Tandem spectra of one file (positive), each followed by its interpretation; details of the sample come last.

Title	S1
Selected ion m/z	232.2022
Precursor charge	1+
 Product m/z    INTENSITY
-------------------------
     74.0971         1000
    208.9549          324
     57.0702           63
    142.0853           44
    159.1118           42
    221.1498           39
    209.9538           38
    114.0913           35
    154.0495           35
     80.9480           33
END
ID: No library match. Formula: undetermined. Low-mass fragments fit 74.0971 C4H12N+, 57.0702 C4H9+. RT = 1.0 min

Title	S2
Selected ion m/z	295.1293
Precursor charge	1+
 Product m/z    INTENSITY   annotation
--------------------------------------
    295.1295         1000 C14H19N2O5+ precursor
    277.1183          283 C14H17N2O4+ loss of H2O
    277.0821          156
    191.9899          152
    249.1237          128 C13H17N2O3+ loss of CH2O2
    259.1076          110 C14H15N2O3+ loss of 2 H2O
    231.1121           75
     80.9483           67
    235.1069           56
    233.1288           53 C13H17N2O2+ loss of CH2O3
END
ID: Tentative composition C14H19N2O5+. Estimated probability 0.77. RT = 1.1 min

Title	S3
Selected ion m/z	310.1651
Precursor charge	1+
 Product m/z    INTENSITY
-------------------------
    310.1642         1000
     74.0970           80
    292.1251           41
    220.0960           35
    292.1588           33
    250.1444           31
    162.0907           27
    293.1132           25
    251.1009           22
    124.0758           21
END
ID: Tentative composition C16H24NO5+. This scan alone may not settle the call. RT = 1.1 min

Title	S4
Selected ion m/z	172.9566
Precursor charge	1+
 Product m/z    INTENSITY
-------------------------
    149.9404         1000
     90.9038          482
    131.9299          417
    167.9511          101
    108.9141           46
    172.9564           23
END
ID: Reads as inorganic or metal-containing ion. Estimated probability 0.80. RT = 1.1 min

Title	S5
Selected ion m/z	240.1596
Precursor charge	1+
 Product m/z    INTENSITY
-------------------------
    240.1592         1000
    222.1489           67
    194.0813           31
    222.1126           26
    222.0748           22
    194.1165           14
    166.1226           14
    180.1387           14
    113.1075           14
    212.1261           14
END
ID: The ion is C13H22NO3+. RT = 1.0 min

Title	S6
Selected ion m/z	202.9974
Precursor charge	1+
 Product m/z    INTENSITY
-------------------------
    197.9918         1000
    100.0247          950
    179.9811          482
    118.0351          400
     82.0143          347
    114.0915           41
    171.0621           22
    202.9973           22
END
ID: Reads as magnesium adduct ion (MgC4H7N2O4S+). Estimated probability 0.50. RT = 1.0 min

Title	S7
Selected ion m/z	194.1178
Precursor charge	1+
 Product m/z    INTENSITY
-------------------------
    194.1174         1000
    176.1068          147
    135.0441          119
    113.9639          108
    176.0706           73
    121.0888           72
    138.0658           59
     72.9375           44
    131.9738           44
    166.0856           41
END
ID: Tentative composition C11H16NO2+. RT = 1.1 min

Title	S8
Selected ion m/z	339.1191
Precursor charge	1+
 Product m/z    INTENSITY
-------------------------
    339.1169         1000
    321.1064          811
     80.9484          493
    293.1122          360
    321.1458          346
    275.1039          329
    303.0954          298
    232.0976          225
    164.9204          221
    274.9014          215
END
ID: Tentative composition C15H19N2O7+. This scan alone may not settle the call. RT = 1.0 min

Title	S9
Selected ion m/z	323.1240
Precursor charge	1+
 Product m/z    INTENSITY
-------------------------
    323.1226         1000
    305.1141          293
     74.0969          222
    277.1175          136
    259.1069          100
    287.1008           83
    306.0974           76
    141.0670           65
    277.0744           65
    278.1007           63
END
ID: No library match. Formula: undetermined. Neutral losses: NH3 to 306.0974, H2O to 305.1141. Low-mass fragments fit 74.0969 C4H12N+. RT = 1.1 min

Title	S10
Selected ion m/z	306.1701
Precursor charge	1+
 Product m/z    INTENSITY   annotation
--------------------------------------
    306.1704         1000 C17H24NO4+ precursor
    262.1803           90 C16H24NO2+ loss of CO2
    288.1274           58
     74.0972           36    C4H12N+
    274.1441           35 C16H20NO3+ loss of CH4O
    164.9200           33
    262.1490           33
     96.0813           31    C6H10N+
    288.1620           27
    202.9289           24
END
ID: The ion is C17H24NO4+. This scan alone may not settle the call. Estimated probability 0.93. RT = 1.1 min

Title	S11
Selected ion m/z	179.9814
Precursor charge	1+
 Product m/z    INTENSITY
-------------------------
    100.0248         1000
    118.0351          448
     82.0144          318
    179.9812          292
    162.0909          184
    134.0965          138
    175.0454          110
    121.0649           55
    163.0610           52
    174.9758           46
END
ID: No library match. Formula: undetermined. Neutral losses: SO3 to 100.0248. RT = 1.0 min

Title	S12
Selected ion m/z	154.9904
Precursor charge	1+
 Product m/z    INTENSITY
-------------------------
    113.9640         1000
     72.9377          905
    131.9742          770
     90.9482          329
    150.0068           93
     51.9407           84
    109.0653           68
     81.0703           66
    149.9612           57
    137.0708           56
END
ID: Reads as inorganic or metal-containing ion. Estimated probability 0.80. RT = 1.0 min

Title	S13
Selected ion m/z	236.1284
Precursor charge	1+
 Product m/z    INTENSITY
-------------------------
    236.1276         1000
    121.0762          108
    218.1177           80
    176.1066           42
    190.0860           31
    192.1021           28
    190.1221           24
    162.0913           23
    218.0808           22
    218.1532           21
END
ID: Tentative composition C13H18NO3+. RT = 1.0 min

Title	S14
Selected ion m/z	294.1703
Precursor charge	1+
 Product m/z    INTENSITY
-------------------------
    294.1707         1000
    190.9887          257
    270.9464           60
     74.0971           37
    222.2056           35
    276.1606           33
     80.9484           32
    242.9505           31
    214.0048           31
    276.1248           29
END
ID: Tentative composition C16H24NO4+. This ion alone may not settle the call. RT = 1.1 min

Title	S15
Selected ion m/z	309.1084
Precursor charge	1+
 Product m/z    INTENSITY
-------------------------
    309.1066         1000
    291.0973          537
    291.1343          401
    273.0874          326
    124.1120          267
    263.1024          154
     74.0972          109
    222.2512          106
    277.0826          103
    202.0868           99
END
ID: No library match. Formula: undetermined. Neutral losses: CH4O to 277.0826, 2 H2O to 273.0874. Low-mass fragments fit 124.1120 C8H14N+. RT = 1.1 min

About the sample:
Source given for the study: environmental samples
Mass spectrometer: Q Exactive
Material: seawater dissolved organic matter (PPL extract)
Setting: shipboard incubation experiment
Method: LC-MS/MS positive mode, Q Exactive
Data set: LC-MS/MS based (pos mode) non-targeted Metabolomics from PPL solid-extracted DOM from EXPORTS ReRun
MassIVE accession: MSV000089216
